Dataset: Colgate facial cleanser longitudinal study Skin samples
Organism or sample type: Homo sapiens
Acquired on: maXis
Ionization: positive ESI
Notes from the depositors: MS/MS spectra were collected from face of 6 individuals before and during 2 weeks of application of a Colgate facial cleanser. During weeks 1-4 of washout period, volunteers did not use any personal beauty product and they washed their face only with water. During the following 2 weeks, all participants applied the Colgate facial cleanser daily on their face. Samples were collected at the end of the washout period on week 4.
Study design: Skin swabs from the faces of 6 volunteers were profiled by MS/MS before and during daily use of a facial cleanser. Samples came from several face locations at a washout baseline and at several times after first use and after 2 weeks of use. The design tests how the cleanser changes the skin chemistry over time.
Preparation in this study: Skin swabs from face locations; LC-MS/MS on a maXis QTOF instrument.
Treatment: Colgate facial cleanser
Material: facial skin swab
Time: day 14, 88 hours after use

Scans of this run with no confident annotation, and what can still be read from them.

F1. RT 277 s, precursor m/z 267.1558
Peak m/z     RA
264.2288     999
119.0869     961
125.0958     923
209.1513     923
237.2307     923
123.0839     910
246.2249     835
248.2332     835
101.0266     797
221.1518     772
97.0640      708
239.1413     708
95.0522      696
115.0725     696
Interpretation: Ion formula probably C13H24NaO4+. This scan alone may not settle the call.

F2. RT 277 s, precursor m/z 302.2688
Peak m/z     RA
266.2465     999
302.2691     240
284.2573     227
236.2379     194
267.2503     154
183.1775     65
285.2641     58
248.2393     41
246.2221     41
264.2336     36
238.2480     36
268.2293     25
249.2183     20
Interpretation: A weak lead: SPB 17:1;O3, C17H35NO3, [M+H]+. Estimated probability 0.67.

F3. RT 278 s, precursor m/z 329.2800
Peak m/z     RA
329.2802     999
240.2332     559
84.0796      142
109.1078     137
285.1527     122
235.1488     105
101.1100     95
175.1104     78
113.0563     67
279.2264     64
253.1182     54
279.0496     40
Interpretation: Ion formula probably C18H37N2O3+. This scan alone may not settle the call. Estimated probability 0.89.

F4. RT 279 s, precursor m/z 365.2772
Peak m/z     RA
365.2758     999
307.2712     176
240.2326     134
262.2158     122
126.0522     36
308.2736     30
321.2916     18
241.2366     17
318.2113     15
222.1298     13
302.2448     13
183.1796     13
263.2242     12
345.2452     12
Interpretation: [M+Na]+ of C19H38N2O3; probably Lauramidopropyl betaine, CCCCCCCCCCCC(=O)NCCC[N+](C)(C)CC(=O)[O-] or a near isomer. Class: Carboxylic acids and derivatives. Estimated probability 0.89.
Ranked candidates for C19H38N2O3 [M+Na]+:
Lauramidopropyl betaine, CCCCCCCCCCCC(=O)NCCC[N+](C)(C)CC(=O)[O-], p=89%
not listed, p=11%

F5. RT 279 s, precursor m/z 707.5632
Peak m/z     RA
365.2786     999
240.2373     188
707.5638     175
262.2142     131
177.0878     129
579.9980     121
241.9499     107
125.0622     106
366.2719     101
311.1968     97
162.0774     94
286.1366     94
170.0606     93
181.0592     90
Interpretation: The ion is C38H76N4NaO6+. This scan alone may not settle the call. Estimated probability 0.95.

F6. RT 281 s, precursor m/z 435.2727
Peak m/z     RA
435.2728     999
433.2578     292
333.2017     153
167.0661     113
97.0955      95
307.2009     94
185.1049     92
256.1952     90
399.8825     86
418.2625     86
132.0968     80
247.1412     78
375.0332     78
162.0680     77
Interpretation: Ion formula probably C25H39O6+. This scan alone may not settle the call.

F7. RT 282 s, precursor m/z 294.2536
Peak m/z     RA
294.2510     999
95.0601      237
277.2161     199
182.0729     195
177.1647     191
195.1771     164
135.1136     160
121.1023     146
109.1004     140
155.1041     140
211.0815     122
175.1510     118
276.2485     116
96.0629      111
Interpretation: Ion formula probably C17H32N3O+. This scan alone may not settle the call.

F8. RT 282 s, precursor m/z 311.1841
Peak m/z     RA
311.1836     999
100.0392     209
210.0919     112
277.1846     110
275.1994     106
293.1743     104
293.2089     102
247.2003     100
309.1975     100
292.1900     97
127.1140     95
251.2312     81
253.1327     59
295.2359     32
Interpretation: Ion formula probably C17H27O5+. The call may need more than this one scan.

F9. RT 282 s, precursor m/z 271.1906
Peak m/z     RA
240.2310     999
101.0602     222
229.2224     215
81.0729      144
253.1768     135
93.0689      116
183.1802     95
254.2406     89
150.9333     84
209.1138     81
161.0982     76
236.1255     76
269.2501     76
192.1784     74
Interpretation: The ion is C15H27O4+. This scan alone may not settle the call.

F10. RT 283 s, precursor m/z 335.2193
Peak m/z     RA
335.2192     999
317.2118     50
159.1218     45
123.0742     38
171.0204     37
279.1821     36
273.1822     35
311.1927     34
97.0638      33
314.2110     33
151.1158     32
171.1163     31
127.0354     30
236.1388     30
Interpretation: The ion is C20H31O4+. This scan alone may not settle the call.

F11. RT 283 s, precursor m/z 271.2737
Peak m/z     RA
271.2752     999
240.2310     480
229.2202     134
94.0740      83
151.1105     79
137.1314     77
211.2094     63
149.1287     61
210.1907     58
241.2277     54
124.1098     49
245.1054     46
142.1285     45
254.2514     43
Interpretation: Ion formula probably C16H35N2O+. Estimated probability 0.66.
Ranked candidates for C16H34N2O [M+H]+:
N-[3-(methylamino)propyl]dodecanamide, CCCCCCCCCCCC(=O)NCCCNC, p=17%
not listed, p=83%

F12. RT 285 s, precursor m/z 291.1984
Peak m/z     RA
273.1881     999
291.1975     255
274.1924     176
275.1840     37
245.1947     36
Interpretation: C15H31O3S+; most likely C15H30O3S as [M+H]+. No structure assigned. Estimated probability 0.78.

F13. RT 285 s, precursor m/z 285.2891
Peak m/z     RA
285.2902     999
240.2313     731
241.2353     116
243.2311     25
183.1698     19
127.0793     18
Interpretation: C17H37N2O+; most likely C17H36N2O as [M+H]+. No structure assigned. This scan alone may not settle the call. Estimated probability 0.90.
Ranked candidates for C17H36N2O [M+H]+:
N-[3-(Dimethylamino)propyl]dodecanamide, CCCCCCCCCCCC(=O)NCCCN(C)C, p=9%
N-[2-(dimethylamino)ethyl]tridecanamide, CCCCCCCCCCCCC(=O)NCCN(C)C, p=4%
N-[3-(ethylamino)propyl]dodecanamide, CCCCCCCCCCCC(=O)NCCCNCC, p=3%
not listed, p=84%

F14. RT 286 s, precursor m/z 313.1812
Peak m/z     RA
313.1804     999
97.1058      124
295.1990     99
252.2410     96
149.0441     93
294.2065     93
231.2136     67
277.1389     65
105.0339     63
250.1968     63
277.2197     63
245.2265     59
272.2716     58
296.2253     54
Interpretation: Ion formula probably C20H25O3+. This scan alone may not settle the call.

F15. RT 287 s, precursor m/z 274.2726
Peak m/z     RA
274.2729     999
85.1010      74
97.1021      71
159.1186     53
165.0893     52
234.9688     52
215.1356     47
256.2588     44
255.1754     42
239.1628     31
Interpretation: Ion formula probably C16H36NO2+.

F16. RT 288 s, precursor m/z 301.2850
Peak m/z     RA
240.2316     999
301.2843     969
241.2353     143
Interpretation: [M+H]+ of C17H36N2O2; probably lauramidopropyl dimethylamine oxide, CCCCCCCCCCCC(=O)NCCC[N+](C)(C)[O-] or a near isomer. Class: Fatty Acyls. Estimated probability 0.76.
Ranked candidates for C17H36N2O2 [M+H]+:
lauramidopropyl dimethylamine oxide, CCCCCCCCCCCC(=O)NCCC[N+](C)(C)[O-], p=76%
not listed, p=24%

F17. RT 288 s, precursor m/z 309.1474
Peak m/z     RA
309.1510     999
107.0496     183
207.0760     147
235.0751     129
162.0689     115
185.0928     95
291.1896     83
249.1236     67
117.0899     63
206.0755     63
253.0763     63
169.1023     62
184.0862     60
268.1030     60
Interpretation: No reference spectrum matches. No confident formula.

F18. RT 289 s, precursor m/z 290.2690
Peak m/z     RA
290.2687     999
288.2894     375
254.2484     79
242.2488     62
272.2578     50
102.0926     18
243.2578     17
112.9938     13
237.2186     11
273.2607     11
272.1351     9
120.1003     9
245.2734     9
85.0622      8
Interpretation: The ion is C16H36NO3+. This scan alone may not settle the call.

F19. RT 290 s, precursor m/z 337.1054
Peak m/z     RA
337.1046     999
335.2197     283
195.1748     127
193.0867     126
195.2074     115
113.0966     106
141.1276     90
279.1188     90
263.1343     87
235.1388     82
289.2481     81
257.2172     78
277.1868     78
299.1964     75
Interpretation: Ion formula probably C18H18NaO5+. This ion alone may not settle the call.

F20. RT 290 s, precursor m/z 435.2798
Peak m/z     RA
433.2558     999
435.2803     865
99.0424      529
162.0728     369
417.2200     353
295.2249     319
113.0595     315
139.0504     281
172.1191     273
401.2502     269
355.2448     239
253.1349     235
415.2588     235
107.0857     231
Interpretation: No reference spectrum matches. No confident formula. Fragments with one fitting formula: 107.0857 C8H11+.

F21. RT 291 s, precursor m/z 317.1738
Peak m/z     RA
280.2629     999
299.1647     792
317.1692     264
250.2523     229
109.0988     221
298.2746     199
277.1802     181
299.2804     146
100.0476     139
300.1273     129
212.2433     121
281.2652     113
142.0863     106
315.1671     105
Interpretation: Ion formula probably C19H25O4+. This scan alone may not settle the call. Some main peaks are unassigned, so the spectrum may be mixed.

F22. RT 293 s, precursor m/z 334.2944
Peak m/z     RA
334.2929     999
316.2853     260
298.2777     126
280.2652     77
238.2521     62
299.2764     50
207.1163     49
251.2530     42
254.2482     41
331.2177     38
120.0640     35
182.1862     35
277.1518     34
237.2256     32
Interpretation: C18H40NO4+; most likely C18H39NO4 as [M+H]+. No structure assigned.

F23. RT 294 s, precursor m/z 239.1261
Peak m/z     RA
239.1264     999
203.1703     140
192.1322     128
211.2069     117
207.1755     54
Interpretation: Ion formula probably C11H20NaO4+. This scan alone may not settle the call.

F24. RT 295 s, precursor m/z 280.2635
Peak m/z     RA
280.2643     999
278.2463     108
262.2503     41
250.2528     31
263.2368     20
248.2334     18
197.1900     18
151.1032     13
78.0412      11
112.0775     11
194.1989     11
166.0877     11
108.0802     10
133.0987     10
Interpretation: The ion is C18H34NO+.

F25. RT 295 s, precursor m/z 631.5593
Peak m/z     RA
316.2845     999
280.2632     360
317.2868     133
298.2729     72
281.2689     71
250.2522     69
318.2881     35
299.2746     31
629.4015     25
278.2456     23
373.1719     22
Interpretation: Assigned ions: 316.2845 C18H38NO3+, 298.2729 C18H36NO2+, 280.2632 C18H34NO+. Ion formula probably C36H75N2O6+. Estimated probability 0.61.

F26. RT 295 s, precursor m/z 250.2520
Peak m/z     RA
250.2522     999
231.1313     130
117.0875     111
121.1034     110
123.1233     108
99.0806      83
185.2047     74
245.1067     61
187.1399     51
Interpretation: The ion is C17H32N+. This scan alone may not settle the call.

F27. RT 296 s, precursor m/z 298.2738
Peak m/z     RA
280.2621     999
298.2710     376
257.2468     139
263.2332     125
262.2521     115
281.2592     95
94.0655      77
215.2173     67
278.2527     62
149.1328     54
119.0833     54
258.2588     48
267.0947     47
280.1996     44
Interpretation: C18H36NO2+; most likely C18H35NO2 as [M+H]+. No structure assigned. Estimated probability 0.81.
Ranked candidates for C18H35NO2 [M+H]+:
Cassine, CC(=O)CCCCCCCCCCC1CCC(O)C(C)N1, p=14%
not listed, p=86%

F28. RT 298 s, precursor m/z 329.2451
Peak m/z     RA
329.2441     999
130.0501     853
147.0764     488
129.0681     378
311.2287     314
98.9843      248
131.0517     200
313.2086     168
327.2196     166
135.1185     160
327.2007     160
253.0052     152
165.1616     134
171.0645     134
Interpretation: The ion is C17H33N2O4+. This scan alone may not settle the call. Some main peaks are unassigned, so the spectrum may be mixed.

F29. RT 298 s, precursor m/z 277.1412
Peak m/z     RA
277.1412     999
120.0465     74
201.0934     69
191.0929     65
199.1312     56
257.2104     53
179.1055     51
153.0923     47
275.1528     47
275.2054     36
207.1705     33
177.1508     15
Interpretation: Ion formula probably C14H22NaO4+. This scan alone may not settle the call.
